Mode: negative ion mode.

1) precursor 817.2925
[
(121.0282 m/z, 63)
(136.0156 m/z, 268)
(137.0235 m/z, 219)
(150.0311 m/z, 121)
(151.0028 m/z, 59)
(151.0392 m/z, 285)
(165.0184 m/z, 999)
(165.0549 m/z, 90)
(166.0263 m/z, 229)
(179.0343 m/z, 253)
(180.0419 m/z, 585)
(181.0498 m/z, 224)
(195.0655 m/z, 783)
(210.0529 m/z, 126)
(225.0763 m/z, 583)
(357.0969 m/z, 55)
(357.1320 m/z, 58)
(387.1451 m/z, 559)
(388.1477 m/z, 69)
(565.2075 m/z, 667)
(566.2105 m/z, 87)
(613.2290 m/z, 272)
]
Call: By mass alone: 166.0263 C6H4N3O3-, 150.0311 C6H4N3O2-. No confident formula. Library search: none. Energy setting: 27.5.

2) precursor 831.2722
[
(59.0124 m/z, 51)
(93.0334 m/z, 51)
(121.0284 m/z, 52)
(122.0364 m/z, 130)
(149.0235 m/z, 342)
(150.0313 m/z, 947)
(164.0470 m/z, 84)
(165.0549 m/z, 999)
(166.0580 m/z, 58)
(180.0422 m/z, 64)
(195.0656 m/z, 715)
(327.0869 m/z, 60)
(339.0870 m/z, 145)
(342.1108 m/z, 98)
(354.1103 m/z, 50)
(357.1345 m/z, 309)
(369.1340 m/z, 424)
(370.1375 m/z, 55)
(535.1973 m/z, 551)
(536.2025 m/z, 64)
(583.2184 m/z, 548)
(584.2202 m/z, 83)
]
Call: By mass alone: 150.0313 C6H4N3O2-, 122.0364 C5H4N3O-. No confident formula. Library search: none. Energy setting: 27.5.

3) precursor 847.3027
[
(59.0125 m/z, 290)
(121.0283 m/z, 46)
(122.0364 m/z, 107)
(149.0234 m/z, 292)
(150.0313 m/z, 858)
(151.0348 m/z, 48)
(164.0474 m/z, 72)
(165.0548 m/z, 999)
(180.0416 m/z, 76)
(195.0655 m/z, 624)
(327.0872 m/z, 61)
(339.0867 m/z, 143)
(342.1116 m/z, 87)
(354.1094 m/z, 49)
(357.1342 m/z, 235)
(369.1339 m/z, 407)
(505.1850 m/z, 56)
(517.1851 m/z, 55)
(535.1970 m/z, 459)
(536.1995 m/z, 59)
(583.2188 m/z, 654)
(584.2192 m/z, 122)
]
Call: By mass alone: 150.0313 C6H4N3O2-, 122.0364 C5H4N3O-. No confident formula. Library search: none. Energy setting: 27.5.

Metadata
Organism listed for the study: Opuntia dillenii
Instrument: Q Exactive
Title: Reference metabolome of Opuntia dillenii, several tissues, redundant spectra removed
